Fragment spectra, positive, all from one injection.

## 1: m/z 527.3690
81.0701  86 "C6H9+"
84.0807  107 "C5H10N+"
102.0913  408 "C5H12NO+"
107.0081  48
110.0599  48 "C6H8NO+"
123.1169  262 "C9H15+"
130.1227  999 "C7H16NO+"
263.7757  50
527.3701  284 "C28H51N2O7+ (precursor)"
Annotation: Ion formula probably C28H51N2O7+. Another ion of the same compound would help confirm this. Confidence 0.89. tR 4.5 min.

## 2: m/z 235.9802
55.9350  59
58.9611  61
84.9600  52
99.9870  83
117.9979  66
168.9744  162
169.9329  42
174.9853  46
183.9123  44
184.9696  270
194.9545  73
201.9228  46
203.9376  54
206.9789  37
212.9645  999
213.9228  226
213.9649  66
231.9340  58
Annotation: Likely inorganic or metal-containing ion. Confidence 0.80. tR 4.5 min.

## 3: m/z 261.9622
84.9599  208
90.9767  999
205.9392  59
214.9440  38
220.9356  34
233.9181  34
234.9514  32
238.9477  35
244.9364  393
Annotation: Likely inorganic or metal-containing ion. Confidence 0.80. tR 4.5 min.

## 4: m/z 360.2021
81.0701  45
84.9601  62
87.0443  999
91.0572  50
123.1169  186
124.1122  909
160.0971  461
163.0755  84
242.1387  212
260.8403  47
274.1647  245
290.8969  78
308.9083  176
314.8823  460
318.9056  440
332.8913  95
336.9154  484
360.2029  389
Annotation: Fragments with one fitting formula: 160.0971 C7H14NO3+, 124.1122 C8H14N+, 123.1169 C9H15+, 87.0443 C4H7O2+. tR 4.6 min.

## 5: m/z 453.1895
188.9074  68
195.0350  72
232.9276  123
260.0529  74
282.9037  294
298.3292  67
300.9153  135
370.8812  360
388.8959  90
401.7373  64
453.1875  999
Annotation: Ion formula probably C24H30NaO7+. Another ion of the same compound would help confirm this. tR 4.6 min.

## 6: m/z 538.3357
59.0495  59 "C3H7O+"
81.0701  75 "C6H9+"
87.0444  46 "C4H7O2+"
89.0598  601
123.1169  297 "C9H15+"
133.0860  109
177.1118  60
195.1380  57 "C12H19O2+"
311.2739  60 "C23H35+"
338.2330  999 "C19H32NO4+"
429.4847  52
434.3195  51
502.0538  56
538.3391  377 "C29H48NO8+ (precursor)"
Annotation: [M+H]+ of C29H47NO8; a weak lead is Glu-CA, CC(CCC(=O)NC(CCC(=O)O)C(=O)O)C1CCC2C3C(O)CC4CC(O)CCC4(C)C3CC(O)C12C or something close to it. A better scan would help confirm this. Confidence 0.52. tR 4.6 min.
Candidates for C29H47NO8 [M+H]+, with the chance of each: Glu-CA, CC(CCC(=O)NC(CCC(=O)O)C(=O)O)C1CCC2C3C(O)CC4CC(O)CCC4(C)C3CC(O)C12C: 11%; none of these: 89%

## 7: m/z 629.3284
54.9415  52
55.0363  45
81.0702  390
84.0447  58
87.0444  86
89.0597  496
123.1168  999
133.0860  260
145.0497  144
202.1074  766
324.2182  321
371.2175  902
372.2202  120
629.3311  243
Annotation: Fragments with one fitting formula: 133.0860 C6H13O3+, 123.1168 C9H15+, 89.0597 C4H9O2+, 87.0444 C4H7O2+, 84.0447 C4H6NO+, 81.0702 C6H9+. Often a marker: 133.0860 (polyethylene glycol unit), 89.0597 (polyethylene glycol unit); isomers are possible. Tentative formulas, best first: C30H49N2O12+, score 0.13. tR 4.6 min.

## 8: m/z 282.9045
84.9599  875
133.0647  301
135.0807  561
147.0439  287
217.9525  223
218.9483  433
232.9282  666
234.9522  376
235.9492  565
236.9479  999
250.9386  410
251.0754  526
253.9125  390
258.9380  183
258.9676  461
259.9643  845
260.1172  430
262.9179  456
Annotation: Likely inorganic or metal-containing ion. Confidence 0.80. tR 4.6 min.

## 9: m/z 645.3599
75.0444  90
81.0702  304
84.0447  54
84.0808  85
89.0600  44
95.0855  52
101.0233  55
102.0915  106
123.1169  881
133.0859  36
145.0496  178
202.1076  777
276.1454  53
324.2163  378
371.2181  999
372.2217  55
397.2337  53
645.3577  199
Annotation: Fragments with one fitting formula: 123.1169 C9H15+, 102.0915 C5H12NO+, 101.0233 C4H5O3+, 95.0855 C7H11+, 84.0808 C5H10N+, 84.0447 C4H6NO+, 81.0702 C6H9+, 75.0444 C3H7O2+. Tentative formulas, best first: C31H53N2O12+, score 0.11. tR 4.6 min.

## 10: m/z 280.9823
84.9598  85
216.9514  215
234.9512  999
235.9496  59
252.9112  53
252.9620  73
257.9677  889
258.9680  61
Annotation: Likely inorganic or metal-containing ion. Confidence 0.80. tR 4.7 min.

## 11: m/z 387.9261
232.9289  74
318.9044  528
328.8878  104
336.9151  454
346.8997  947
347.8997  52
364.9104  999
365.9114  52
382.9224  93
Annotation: Likely inorganic or metal-containing ion. Confidence 0.80. tR 4.7 min.

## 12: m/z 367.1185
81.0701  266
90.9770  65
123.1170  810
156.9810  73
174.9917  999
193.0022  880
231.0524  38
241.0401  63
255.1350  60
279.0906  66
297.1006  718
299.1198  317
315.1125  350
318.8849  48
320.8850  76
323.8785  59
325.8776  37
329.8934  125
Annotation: Fragments with one fitting formula: 123.1170 C9H15+, 81.0701 C6H9+. tR 4.7 min.

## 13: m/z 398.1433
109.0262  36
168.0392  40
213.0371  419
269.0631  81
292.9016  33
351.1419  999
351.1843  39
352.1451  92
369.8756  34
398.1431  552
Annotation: Tentative formulas, best first: C16H25NNaO9+, score 0.15. tR 4.9 min.

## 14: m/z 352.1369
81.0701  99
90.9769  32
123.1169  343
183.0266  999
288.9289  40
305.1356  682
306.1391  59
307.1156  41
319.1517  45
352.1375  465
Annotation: Fragments with one fitting formula: 123.1169 C9H15+, 81.0701 C6H9+. Tentative formulas, best first: C15H23NNaO7+, score 0.28; C21H22NO2S+, score 0.21. tR 4.9 min.

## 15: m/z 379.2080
55.0548  87 "C4H7+"
56.0500  210 "C3H6N+"
81.0700  67 "C6H9+"
83.0491  203 "C5H7O+"
84.0446  559 "C4H6NO+"
86.0599  181 "C4H8NO+"
107.0857  169 "C8H11+"
122.1089  235
123.1168  999 "C9H15+"
125.0963  409 "C8H13O+"
136.0525  185 "C8H8O2+•"
140.1196  161
170.1174  296 "C9H16NO2+"
291.8959  84
292.8939  163
314.8829  266
332.8911  102
344.1694  258 "C16H26NO7+ (H2O + NH3 lost)"
Annotation: Ion formula probably C16H31N2O8+. Confidence 0.61. tR 4.9 min.

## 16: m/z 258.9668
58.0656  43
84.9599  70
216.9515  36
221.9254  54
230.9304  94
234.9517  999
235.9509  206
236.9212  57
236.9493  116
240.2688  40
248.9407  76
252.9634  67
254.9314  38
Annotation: Likely inorganic or metal-containing ion. Confidence 0.80. tR 5.0 min.

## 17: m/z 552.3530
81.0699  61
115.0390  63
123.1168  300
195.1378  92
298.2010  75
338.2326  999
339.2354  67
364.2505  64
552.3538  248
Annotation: Fragments with one fitting formula: 123.1168 C9H15+, 115.0390 C5H7O3+, 81.0699 C6H9+. tR 5.0 min.

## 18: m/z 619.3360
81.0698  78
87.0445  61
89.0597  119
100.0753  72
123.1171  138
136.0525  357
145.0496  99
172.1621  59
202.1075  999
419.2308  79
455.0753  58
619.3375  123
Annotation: Fragments with one fitting formula: 123.1171 C9H15+, 89.0597 C4H9O2+, 87.0445 C4H7O2+, 81.0698 C6H9+. tR 5.0 min.

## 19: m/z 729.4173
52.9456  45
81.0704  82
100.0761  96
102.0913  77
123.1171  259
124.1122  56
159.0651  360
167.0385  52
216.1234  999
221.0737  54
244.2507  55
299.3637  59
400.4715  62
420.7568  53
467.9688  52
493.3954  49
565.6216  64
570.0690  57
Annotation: Fragments with one fitting formula: 124.1122 C8H14N+, 123.1171 C9H15+, 100.0761 C5H10NO+, 81.0704 C6H9+. tR 5.0 min.

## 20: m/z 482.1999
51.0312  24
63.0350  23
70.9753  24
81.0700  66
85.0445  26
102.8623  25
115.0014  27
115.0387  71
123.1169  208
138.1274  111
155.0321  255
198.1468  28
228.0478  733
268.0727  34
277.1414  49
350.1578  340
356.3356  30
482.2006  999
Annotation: Mass differences fit C5H8O4 to 350.1578. Fragments with one fitting formula: 138.1274 C9H16N+, 123.1169 C9H15+, 115.0387 C5H7O3+, 81.0700 C6H9+. tR 5.1 min.

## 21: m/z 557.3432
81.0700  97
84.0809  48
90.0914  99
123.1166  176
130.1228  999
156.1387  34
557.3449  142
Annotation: Fragments with one fitting formula: 130.1228 C7H16NO+, 123.1166 C9H15+, 90.0914 C4H12NO+, 81.0700 C6H9+. Tentative formulas, best first: C28H49N2O9+, score 0.49. tR 5.1 min.

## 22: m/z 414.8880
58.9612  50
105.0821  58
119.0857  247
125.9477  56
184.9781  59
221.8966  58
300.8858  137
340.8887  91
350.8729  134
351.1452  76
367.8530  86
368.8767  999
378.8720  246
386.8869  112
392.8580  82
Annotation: Likely inorganic or metal-containing ion. Confidence 0.80. tR 5.1 min.

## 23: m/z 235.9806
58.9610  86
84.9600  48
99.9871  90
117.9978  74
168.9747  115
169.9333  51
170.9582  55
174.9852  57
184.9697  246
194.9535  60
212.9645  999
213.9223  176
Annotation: Likely inorganic or metal-containing ion. Confidence 0.80. tR 5.1 min.

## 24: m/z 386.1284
84.9598  36
106.0651  47 "C7H8N+"
108.0444  52 "C6H6NO+"
156.0114  90 "C6H6NO2S+"
176.9384  30
186.9225  32
204.9334  73
214.9174  80
215.0924  38 "C11H11N4O+"
229.1086  459 "C12H13N4O+"
230.1162  242 "C12H14N4O+•"
231.1241  263 "C12H15N4O+"
232.9284  473
250.9387  259
293.0711  49 "C12H13N4O3S+ (C6H7N lost)"
311.0793  49
320.1500  41 "C18H18N5O+ (H2O2S lost)"
386.1286  999 "C18H20N5O3S+ (precursor)"
Annotation: Likely formula C18H19N5O3S ([M+H]+, ion C18H20N5O3S+). Likely class: Benzene and substituted derivatives. Confidence 0.95. tR 5.1 min.
Candidates for C18H19N5O3S [M+H]+, with the chance of each: Nc1ccc(S(=O)(=O)Nc2nc3ccccc3nc2N2CCOCC2)cc1: 11%; none of these: 89%

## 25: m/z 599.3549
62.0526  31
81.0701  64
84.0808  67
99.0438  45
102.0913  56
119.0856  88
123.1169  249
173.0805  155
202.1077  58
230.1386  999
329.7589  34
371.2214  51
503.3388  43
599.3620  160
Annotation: Ion formula probably C33H52NaO8+. Another ion of the same compound would help confirm this. Much of the strong signal is not assigned to this ion. tR 5.2 min.

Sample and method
MS platform: Q Exactive
Study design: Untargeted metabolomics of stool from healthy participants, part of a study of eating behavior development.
Method: C18 RP-UHPLC, Q Exactive, positive mode
Run type: blank
Data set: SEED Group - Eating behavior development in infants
